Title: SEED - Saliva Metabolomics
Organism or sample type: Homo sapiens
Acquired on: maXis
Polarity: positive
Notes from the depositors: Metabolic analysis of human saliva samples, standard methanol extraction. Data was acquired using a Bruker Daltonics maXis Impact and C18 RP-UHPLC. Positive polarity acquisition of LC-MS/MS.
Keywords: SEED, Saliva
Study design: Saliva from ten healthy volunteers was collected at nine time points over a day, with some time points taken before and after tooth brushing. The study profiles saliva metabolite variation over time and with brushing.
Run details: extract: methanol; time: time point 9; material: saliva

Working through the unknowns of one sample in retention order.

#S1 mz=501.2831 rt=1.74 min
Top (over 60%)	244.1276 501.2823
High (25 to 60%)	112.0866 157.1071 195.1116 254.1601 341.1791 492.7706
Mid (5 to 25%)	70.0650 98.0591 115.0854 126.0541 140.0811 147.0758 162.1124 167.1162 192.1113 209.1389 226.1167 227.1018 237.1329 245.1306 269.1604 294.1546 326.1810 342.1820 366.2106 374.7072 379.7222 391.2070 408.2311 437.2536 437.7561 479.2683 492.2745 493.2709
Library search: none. Formula: undetermined. By mass alone: 162.1124 C7H16NO3+, 157.1071 C6H13N4O+, 147.0758 C5H11N2O3+, 140.0811 C6H10N3O+, 115.0854 C5H11N2O+, 70.0650 C4H8N+. Often a marker: 70.0650 (proline immonium); isomers are possible.

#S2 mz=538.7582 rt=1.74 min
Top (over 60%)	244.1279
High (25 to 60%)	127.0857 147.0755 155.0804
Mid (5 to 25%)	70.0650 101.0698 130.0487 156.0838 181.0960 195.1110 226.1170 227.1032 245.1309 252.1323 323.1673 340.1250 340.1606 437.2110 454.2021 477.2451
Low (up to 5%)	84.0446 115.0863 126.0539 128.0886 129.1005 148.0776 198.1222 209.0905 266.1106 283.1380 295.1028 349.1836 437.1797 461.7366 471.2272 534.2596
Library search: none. Formula: undetermined. By mass alone: 147.0755 C5H11N2O3+, 130.0487 C5H8NO3+, 101.0698 C4H9N2O+, 70.0650 C4H8N+. Often a marker: 70.0650 (proline immonium); isomers are possible.

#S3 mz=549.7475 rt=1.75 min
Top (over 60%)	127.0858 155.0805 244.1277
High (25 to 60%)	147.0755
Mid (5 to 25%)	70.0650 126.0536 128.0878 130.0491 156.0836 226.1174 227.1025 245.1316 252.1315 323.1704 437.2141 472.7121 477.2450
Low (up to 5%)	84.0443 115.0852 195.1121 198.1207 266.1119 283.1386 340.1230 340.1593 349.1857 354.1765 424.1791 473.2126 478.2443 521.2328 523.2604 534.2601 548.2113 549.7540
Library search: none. Formula: undetermined. By mass alone: 147.0755 C5H11N2O3+, 130.0491 C5H8NO3+, 70.0650 C4H8N+. Often a marker: 70.0650 (proline immonium); isomers are possible.

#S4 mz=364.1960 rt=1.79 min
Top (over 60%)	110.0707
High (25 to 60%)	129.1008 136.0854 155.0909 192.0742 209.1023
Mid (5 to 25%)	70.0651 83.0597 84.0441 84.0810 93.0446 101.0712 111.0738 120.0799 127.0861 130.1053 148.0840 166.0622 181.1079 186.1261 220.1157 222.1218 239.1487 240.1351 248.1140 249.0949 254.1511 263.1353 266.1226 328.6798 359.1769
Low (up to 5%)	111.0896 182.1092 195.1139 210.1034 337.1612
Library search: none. Formula: undetermined. By mass alone: 120.0799 C8H10N+, 110.0707 C5H8N3+, 101.0712 C4H9N2O+, 93.0446 C5H5N2+, 84.0810 C5H10N+, 84.0441 C4H6NO+, 83.0597 C4H7N2+, 70.0651 C4H8N+. Often a marker: 120.0799 (phenylalanine immonium), 110.0707 (histidine immonium), 70.0651 (proline immonium); isomers are possible.

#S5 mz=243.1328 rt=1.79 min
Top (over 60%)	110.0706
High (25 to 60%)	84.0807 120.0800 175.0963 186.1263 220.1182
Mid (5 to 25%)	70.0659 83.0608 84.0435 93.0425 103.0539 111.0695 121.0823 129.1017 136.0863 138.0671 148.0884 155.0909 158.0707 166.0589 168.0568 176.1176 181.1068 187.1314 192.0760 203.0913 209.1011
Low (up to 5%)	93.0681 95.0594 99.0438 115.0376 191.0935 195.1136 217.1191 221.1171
Best ion formula, uncertain: C11H19N2O4+. Another ion of the same compound would help confirm this.

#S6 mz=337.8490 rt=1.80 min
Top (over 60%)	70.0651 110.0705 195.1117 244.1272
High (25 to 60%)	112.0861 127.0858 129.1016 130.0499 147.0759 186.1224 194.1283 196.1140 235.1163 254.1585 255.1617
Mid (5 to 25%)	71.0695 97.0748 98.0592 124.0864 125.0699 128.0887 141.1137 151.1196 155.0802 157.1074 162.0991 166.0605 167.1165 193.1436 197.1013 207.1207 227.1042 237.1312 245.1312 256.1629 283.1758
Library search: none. Formula: undetermined. By mass alone: 130.0499 C5H8NO3+, 124.0864 C6H10N3+, 112.0861 C5H10N3+, 110.0705 C5H8N3+, 97.0748 C5H9N2+, 70.0651 C4H8N+. Often a marker: 110.0705 (histidine immonium), 70.0651 (proline immonium); isomers are possible.

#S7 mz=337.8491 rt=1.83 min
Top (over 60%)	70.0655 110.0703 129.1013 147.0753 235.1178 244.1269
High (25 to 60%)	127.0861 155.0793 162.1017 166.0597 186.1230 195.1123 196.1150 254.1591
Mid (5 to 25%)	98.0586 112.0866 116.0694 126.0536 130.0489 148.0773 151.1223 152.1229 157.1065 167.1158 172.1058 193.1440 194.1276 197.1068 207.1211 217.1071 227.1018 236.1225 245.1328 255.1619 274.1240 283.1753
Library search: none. Formula: undetermined. By mass alone: 130.0489 C5H8NO3+, 116.0694 C5H10NO2+, 110.0703 C5H8N3+, 70.0655 C4H8N+. Often a marker: 110.0703 (histidine immonium), 70.0655 (proline immonium); isomers are possible.

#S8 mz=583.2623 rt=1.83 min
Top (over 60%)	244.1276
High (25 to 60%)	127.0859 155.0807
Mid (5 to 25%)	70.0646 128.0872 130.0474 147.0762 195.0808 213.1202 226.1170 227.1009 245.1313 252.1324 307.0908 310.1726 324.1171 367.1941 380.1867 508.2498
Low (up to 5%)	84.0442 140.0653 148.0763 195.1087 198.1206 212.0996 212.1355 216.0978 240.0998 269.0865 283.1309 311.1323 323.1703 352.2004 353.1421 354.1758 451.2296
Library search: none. Formula: undetermined. By mass alone: 147.0762 C5H11N2O3+, 70.0646 C4H8N+.

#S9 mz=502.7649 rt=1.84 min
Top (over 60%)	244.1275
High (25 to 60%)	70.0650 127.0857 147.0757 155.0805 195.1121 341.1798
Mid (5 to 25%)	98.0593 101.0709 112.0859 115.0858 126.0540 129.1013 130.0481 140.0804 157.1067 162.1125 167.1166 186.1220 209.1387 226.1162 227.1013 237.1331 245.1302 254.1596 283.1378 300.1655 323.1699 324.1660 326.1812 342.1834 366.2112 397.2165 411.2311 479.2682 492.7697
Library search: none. Formula: undetermined. By mass alone: 162.1125 C7H16NO3+, 147.0757 C5H11N2O3+, 115.0858 C5H11N2O+, 112.0859 C5H10N3+, 101.0709 C4H9N2O+, 70.0650 C4H8N+. Often a marker: 70.0650 (proline immonium); isomers are possible.

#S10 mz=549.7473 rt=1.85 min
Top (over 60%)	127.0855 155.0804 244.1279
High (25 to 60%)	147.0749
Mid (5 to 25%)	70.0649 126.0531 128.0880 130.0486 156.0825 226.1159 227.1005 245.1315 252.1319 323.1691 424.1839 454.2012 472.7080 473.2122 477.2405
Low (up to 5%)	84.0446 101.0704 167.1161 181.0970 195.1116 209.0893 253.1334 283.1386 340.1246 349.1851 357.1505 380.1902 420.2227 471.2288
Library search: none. Formula: undetermined. By mass alone: 130.0486 C5H8NO3+, 70.0649 C4H8N+. Often a marker: 70.0649 (proline immonium); isomers are possible.

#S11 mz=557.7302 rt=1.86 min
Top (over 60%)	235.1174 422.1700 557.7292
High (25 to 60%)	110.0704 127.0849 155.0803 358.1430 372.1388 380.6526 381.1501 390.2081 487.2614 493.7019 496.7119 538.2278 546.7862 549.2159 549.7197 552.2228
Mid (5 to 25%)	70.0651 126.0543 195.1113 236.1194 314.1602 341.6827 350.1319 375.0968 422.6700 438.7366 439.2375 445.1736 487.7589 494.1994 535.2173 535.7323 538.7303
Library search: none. Formula: undetermined. By mass alone: 110.0704 C5H8N3+, 70.0651 C4H8N+. Often a marker: 110.0704 (histidine immonium), 70.0651 (proline immonium); isomers are possible.

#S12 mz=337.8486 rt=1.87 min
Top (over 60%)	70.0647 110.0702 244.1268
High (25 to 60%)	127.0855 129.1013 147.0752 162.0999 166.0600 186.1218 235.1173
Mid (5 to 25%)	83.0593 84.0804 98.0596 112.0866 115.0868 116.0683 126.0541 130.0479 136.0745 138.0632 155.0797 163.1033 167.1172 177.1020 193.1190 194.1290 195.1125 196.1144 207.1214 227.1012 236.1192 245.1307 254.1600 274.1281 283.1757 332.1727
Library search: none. Formula: undetermined. By mass alone: 115.0868 C5H11N2O+, 110.0702 C5H8N3+, 84.0804 C5H10N+, 83.0593 C4H7N2+, 70.0647 C4H8N+. Often a marker: 110.0702 (histidine immonium), 70.0647 (proline immonium); isomers are possible.

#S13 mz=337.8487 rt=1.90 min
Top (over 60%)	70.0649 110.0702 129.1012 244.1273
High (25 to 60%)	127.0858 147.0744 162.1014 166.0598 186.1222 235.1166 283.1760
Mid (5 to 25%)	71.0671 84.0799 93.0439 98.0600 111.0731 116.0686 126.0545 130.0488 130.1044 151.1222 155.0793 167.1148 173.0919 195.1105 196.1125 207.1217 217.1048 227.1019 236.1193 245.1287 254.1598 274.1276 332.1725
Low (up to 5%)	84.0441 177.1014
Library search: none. Formula: undetermined. By mass alone: 130.0488 C5H8NO3+, 110.0702 C5H8N3+, 98.0600 C5H8NO+, 93.0439 C5H5N2+, 84.0799 C5H10N+, 70.0649 C4H8N+. Often a marker: 110.0702 (histidine immonium), 70.0649 (proline immonium); isomers are possible.

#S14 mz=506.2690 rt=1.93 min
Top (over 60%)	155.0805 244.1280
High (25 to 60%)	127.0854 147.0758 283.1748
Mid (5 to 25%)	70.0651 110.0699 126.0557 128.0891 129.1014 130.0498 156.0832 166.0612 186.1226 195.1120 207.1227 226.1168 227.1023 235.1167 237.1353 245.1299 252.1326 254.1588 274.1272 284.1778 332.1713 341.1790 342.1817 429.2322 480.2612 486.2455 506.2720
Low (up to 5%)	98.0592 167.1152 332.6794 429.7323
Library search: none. Candidate ion formulas, none certain: C22H40N3O10+, score 0.20. By mass alone: 147.0758 C5H11N2O3+, 130.0498 C5H8NO3+, 70.0651 C4H8N+. Often a marker: 70.0651 (proline immonium); isomers are possible.

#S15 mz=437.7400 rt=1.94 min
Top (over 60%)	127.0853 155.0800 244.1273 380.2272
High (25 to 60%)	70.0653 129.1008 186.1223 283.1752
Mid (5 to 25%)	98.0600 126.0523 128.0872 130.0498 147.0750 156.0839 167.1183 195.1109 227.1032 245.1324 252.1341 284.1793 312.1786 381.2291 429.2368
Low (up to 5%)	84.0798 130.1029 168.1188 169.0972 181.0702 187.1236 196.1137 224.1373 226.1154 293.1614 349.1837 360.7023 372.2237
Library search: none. Formula: undetermined. By mass alone: 167.1183 C9H15N2O+, 147.0750 C5H11N2O3+, 130.0498 C5H8NO3+, 98.0600 C5H8NO+, 70.0653 C4H8N+. Often a marker: 70.0653 (proline immonium); isomers are possible.
